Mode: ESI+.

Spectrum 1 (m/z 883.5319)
# W [<8%]
865.478, 293.193, 311.181
# M [8-33%]
313.292, 367.348
# S [>33%]
623.528 [C38H71O6+]
Interpretation: Likely the lipid PI 38:6 (C47H79O13P, [M+H]+). A better scan would help confirm this. Retention time: 43.3 min.

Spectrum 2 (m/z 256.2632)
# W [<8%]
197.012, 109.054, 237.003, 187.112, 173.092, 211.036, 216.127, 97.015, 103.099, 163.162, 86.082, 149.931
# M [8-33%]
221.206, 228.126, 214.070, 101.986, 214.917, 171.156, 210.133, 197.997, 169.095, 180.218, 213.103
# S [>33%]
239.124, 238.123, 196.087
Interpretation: Ion formula probably C16H34NO+. A better scan would help confirm this. Some main peaks are unassigned, so the spectrum may be mixed. Retention time: 43.4 min.

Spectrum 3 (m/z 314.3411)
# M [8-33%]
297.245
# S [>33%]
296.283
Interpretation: Ion formula probably C20H44NO+. A better scan would help confirm this. Retention time: 43.4 min.

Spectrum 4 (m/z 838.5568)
# W [<8%]
804.733, 631.677, 572.447, 687.696, 679.346, 821.729, 504.408, 627.564, 753.831
# M [8-33%]
779.703, 820.761, 184.030, 776.998
# S [>33%]
653.613 [C44H79NO2+•]
Interpretation: Ion formula probably C46H81NO10P+. Retention time: 43.5 min.

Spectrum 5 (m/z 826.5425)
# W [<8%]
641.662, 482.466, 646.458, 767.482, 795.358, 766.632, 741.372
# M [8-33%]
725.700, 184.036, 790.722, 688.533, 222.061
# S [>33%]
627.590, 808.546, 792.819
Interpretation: Ion formula probably C41H81NO13P+. This ion alone may not settle the call. Retention time: 43.5 min.

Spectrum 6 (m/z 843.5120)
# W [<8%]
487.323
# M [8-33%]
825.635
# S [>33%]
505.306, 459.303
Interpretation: Ion C46H77NaO10P+, likely [M+Na]+ of C46H77O10P; structure open. A better scan would help confirm this. Retention time: 43.6 min.

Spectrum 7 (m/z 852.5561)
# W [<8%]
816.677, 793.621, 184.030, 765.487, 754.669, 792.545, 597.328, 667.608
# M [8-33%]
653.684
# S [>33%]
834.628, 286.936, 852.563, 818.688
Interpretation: Ion formula probably C43H83NO13P+. This ion alone may not settle the call. Some main peaks are unassigned, so the spectrum may be mixed. Retention time: 43.7 min.

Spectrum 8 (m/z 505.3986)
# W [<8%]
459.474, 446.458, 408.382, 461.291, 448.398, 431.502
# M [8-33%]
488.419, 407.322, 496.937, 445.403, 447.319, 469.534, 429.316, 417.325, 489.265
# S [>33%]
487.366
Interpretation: Ion formula probably C30H53N2O4+. Retention time: 43.7 min.

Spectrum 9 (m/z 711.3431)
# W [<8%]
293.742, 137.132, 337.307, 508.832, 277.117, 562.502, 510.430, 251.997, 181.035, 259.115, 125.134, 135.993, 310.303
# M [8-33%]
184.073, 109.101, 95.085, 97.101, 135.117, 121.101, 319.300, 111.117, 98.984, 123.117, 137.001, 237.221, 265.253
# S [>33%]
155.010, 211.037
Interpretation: By mass alone: 137.132 C10H17+, 135.117 C10H15+, 123.117 C9H15+, 121.101 C9H13+, 111.117 C8H15+, 109.101 C8H13+, 97.101 C7H13+, 95.085 C7H11+. Retention time: 43.8 min.

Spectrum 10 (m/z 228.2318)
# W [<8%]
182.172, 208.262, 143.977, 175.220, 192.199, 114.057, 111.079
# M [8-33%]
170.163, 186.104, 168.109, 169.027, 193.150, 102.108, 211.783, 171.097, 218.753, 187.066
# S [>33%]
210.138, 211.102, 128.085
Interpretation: Ion formula probably C14H30NO+. Some main peaks are unassigned, so the spectrum may be mixed. Retention time: 43.8 min.

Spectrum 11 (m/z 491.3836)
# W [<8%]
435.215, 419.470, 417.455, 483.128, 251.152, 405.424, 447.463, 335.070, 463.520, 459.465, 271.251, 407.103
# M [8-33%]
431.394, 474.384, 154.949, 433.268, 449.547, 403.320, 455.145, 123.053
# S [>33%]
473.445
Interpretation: Ion formula probably C29H51N2O4+. A better scan would help confirm this. Some main peaks are unassigned, so the spectrum may be mixed. Retention time: 43.9 min.

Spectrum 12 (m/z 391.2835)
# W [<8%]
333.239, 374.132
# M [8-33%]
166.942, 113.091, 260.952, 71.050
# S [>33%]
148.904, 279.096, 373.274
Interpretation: Ion formula probably C24H39O4+. Some main peaks are unassigned, so the spectrum may be mixed. Retention time: 44.0 min.

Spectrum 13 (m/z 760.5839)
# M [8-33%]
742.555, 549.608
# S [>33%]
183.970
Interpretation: Ion formula probably C42H83NO8P+. A better scan would help confirm this. Some main peaks are unassigned, so the spectrum may be mixed. Retention time: 44.1 min.

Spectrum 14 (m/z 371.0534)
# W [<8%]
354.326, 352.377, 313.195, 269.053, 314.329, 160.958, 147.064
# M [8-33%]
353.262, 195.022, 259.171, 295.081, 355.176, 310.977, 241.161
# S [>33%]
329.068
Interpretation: Likely metal adduct ion. A better scan would help confirm this. Retention time: 44.1 min.

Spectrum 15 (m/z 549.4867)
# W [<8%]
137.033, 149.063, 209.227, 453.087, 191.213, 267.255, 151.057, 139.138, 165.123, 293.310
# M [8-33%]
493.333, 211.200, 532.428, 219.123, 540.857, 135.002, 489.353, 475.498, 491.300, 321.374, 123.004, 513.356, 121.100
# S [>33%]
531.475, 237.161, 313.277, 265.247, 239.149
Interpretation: Ion formula probably C35H65O4+. Retention time: 44.2 min.

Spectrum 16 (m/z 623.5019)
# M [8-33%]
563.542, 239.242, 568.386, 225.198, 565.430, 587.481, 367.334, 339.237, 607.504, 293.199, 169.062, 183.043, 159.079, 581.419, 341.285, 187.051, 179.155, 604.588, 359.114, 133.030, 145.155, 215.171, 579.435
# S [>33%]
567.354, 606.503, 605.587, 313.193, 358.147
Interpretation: The ion is C41H67O4+. A better scan would help confirm this. Retention time: 44.2 min.

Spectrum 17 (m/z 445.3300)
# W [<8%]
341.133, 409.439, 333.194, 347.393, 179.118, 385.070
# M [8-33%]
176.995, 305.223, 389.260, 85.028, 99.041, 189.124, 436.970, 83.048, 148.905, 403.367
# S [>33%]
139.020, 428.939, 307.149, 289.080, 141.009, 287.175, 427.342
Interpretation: Ion formula probably C28H45O4+. A better scan would help confirm this. Some main peaks are unassigned, so the spectrum may be mixed. Retention time: 44.2 min.

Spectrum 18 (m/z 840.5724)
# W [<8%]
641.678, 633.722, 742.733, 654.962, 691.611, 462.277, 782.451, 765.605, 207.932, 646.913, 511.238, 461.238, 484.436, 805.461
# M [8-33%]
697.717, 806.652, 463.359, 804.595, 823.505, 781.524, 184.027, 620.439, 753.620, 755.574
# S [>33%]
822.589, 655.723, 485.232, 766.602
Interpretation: Ion formula probably C46H83NO10P+. Some main peaks are unassigned, so the spectrum may be mixed. Retention time: 44.3 min.

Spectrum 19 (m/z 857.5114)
# W [<8%]
770.702, 839.704
# S [>33%]
282.983 [C5H9NaO10P+], 597.581 [C38H77O4+], 575.566
Interpretation: Ion formula probably C43H79NaO13P+. A better scan would help confirm this. Retention time: 44.3 min.

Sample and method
Species: Homo sapiens
Mass spectrometer: LTQ Orbitrap Velos
Study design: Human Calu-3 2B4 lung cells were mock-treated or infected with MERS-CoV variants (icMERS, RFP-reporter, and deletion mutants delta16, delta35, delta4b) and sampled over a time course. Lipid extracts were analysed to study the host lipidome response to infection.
Sample: material: Calu-3 2B4 cells; time: 0 hours; method: lipidomics, positive mode; treatment: mock infection
Project: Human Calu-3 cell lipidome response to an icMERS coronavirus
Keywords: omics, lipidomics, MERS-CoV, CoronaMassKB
